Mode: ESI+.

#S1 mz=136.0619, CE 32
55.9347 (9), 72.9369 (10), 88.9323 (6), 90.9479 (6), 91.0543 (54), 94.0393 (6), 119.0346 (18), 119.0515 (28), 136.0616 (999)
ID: The ion is C5H6N5+. May be an in-source fragment. Retention 2.6 min.

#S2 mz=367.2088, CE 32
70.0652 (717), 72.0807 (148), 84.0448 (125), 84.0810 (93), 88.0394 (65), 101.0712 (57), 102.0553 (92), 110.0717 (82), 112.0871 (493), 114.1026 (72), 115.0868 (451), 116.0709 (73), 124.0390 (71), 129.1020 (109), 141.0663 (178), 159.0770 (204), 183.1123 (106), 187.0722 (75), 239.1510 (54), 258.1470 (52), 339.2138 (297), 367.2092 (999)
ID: Best ion formula, uncertain: C16H27N6O4+. The spectrum may be mixed. Retention 2.7 min.
Peak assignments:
  367.2092: C16H27N6O4+ (precursor)
  339.2138: C15H27N6O3+
  239.1510: C11H19N4O2+
  183.1123: C9H15N2O2+
  159.0770: C6H11N2O3+
  141.0663: C6H9N2O2+
  129.1020: C6H13N2O+
  124.0390: C6H6NO2+
  116.0709: C5H10NO2+
  115.0868: C5H11N2O+
  114.1026: C5H12N3+
  112.0871: C5H10N3+
  110.0717: C5H8N3+
  102.0553: C4H8NO2+
  101.0712: C4H9N2O+
  88.0394: C3H6NO2+
  84.0810: C5H10N+
  84.0448: C4H6NO+
  72.0807: C4H10N+
  70.0652: C4H8N+

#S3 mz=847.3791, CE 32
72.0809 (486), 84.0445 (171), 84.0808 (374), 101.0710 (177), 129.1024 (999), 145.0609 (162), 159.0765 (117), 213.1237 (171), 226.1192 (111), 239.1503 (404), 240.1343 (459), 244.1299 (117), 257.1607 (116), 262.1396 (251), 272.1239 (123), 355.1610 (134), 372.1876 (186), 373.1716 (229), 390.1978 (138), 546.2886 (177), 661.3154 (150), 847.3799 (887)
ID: Likely formula C33H54N10O16 ([M+H]+, ion C33H55N10O16+). Class: Carboxylic acids and derivatives. Retention 2.7 min.
Peak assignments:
  847.3799: C33H55N10O16+ (precursor)
  272.1239: C11H18N3O5+
  262.1396: C10H20N3O5+
  257.1607: C11H21N4O3+
  240.1343: C11H18N3O3+
  239.1503: C11H19N4O2+
  226.1192: C10H16N3O3+
  213.1237: C10H17N2O3+
  159.0765: C6H11N2O3+
  145.0609: C5H9N2O3+
  129.1024: C6H13N2O+
  101.0710: C4H9N2O+
  84.0808: C5H10N+
  84.0445: C4H6NO+
  72.0809: C4H10N+

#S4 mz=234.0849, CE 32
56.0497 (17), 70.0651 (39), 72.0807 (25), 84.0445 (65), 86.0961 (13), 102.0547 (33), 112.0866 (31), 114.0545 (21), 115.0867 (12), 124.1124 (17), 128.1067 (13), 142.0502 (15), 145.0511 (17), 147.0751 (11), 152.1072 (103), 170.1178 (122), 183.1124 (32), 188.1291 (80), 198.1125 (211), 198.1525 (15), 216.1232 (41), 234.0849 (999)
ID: The ion is C9H13N3NaO3+. Another ion of the same compound would help confirm this. Retention 2.6 min.

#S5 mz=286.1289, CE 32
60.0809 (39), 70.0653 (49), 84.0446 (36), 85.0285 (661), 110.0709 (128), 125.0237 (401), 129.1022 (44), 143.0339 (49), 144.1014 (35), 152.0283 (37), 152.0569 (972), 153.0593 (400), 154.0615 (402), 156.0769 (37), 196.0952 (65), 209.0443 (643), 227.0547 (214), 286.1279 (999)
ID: The ion is C13H20NO6+. A better scan would help confirm this. Retention 2.7 min.
Peak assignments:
  286.1279: C13H20NO6+ (precursor)
  227.0547: C10H11O6+
  209.0443: C10H9O5+
  143.0339: C6H7O4+
  125.0237: C6H5O3+
  85.0285: C4H5O2+
  70.0653: C4H8N+

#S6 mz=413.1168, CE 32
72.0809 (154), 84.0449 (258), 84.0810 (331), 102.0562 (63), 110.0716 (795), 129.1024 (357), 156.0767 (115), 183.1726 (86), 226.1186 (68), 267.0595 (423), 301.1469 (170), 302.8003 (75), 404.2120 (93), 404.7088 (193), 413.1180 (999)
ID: Mass differences fit C6H10O4 to 267.0595. By mass alone: 156.0767 C6H10N3O2+, 129.1024 C6H13N2O+, 110.0716 C5H8N3+, 84.0810 C5H10N+, 84.0449 C4H6NO+, 72.0809 C4H10N+. Commonly read as 110.0716 (histidine immonium), 84.0810 (lysine or pipecolate immonium), 84.0449 (glutamate or glutamine fragment), though other structures fit. Formula: undetermined. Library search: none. Retention 2.7 min.

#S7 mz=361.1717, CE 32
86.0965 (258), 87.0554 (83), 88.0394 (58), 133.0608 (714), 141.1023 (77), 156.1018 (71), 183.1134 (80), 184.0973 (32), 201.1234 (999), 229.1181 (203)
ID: Likely formula C14H24N4O7 ([M+H]+, ion C14H25N4O7+). Class: Polypeptides. Retention 2.7 min.
Peak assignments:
  229.1181: C10H17N2O4+
  201.1234: C9H17N2O3+
  183.1134: C9H15N2O2+
  156.1018: C8H14NO2+
  141.1023: C7H13N2O+
  133.0608: C4H9N2O3+
  88.0394: C3H6NO2+
  87.0554: C3H7N2O+
  86.0965: C5H12N+
Ranked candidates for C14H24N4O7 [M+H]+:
  15% Asp-Leu-Asn, CC(C)CC(NC(=O)C(N)CC(=O)O)C(=O)NC(CC(N)=O)C(=O)O
  85% none of these

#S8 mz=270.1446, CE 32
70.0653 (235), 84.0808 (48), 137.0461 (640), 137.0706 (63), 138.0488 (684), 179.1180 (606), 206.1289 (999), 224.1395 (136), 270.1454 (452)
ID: Best ion formula, uncertain: C12H20N3O4+. The spectrum may be mixed. Retention 2.8 min.
Peak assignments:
  270.1454: C12H20N3O4+ (precursor)
  224.1395: C11H18N3O2+
  206.1289: C11H16N3O+
  179.1180: C10H15N2O+
  137.0706: C7H9N2O+
  84.0808: C5H10N+
  70.0653: C4H8N+

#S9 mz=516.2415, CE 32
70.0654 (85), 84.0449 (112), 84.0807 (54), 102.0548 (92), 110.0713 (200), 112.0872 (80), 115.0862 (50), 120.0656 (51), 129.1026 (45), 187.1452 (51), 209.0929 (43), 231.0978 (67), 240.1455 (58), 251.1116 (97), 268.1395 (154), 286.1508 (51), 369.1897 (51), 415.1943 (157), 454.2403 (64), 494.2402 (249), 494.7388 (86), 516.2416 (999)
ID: By mass alone: 129.1026 C6H13N2O+, 120.0656 C4H10NO3+, 115.0862 C5H11N2O+, 112.0872 C5H10N3+, 110.0713 C5H8N3+, 102.0548 C4H8NO2+, 84.0807 C5H10N+, 84.0449 C4H6NO+, 70.0654 C4H8N+. Commonly read as 110.0713 (histidine immonium), 84.0807 (lysine or pipecolate immonium), 84.0449 (glutamate or glutamine fragment), though other structures fit. Formula: undetermined. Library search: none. Retention 2.7 min.

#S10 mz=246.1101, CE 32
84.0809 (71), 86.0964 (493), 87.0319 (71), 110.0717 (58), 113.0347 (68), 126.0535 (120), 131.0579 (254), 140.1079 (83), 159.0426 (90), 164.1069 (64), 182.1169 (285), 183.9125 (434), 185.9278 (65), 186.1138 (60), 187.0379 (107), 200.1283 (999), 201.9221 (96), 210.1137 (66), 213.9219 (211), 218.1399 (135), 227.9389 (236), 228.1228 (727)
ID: The ion is C12H17NNaO3+. Another ion of the same compound would help confirm this. Some main peaks are unassigned, so the spectrum may be mixed. The spectrum may be mixed. Retention 2.7 min.

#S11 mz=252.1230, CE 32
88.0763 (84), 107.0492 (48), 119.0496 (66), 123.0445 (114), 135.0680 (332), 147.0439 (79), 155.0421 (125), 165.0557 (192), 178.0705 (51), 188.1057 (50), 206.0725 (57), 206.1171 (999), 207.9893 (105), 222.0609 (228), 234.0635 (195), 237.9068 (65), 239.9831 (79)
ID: Best ion formula, uncertain: C13H18NO4+. This spectrum alone may not be enough to confirm it. Retention 2.7 min.
Peak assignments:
  206.1171: C12H16NO2+
  165.0557: C9H9O3+
  147.0439: C9H7O2+
  135.0680: C8H9NO+•
  123.0445: C7H7O2+
  119.0496: C8H7O+
  107.0492: C7H7O+
  88.0763: C4H10NO+

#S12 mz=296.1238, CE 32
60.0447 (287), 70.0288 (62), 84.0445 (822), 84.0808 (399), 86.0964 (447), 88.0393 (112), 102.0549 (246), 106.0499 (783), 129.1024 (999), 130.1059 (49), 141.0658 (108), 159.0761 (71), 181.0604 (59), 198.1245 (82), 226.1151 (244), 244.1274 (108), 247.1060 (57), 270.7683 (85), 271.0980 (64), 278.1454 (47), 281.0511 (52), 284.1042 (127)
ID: Best ion formula, uncertain: C13H18N3O5+. The spectrum may be mixed. Retention 2.7 min.
Peak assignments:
  198.1245: C9H16N3O2+
  181.0604: C8H9N2O3+
  159.0761: C6H11N2O3+
  141.0658: C6H9N2O2+
  129.1024: C6H13N2O+
  106.0499: C3H8NO3+
  102.0549: C4H8NO2+
  88.0393: C3H6NO2+
  86.0964: C5H12N+
  84.0808: C5H10N+
  84.0445: C4H6NO+
  70.0288: C3H4NO+
  60.0447: C2H6NO+

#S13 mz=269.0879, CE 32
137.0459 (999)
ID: [M+H]+ of C10H12N4O5; best candidate, uncertain: Inosine, O=c1nc[nH]c2c1ncn2C1OC(CO)C(O)C1O. A better scan would help confirm this. Retention 2.8 min.
Peak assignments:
  137.0459: C5H5N4O+
Ranked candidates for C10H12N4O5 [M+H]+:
  56% Inosine, O=c1nc[nH]c2c1ncn2C1OC(CO)C(O)C1O
  7% Allopurinol riboside, OCC1OC(n2ncc3c(O)ncnc32)C(O)C1O
  37% none of these

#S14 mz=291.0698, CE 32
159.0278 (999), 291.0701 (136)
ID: [M+Na]+ of C10H12N4O5; best candidate, uncertain: Inosine, O=c1nc[nH]c2c1ncn2C1OC(CO)C(O)C1O. Another ion of the same compound would help confirm this. Retention 2.8 min.
Peak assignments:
  291.0701: C10H12N4NaO5+ (precursor)
  159.0278: C5H4N4NaO+

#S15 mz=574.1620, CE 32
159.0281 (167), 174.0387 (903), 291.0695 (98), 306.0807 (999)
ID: Formula: undetermined. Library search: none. Retention 2.8 min.

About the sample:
Organism: Homo sapiens
Acquired on: Thermo Q Exactive HF-X Orbitrap
Preparation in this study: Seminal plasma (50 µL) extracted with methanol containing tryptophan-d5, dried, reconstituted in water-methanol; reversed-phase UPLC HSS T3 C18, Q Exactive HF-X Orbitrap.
Run details: clinical group: normal semen quality; birth outcome: Not-live birth; material: seminal plasma; seminal quality: NSQ; chromatography: Reversed phase; Acquity UPLC HSS T3 C18 (100 x 2.1mm, 1.8um)
Study: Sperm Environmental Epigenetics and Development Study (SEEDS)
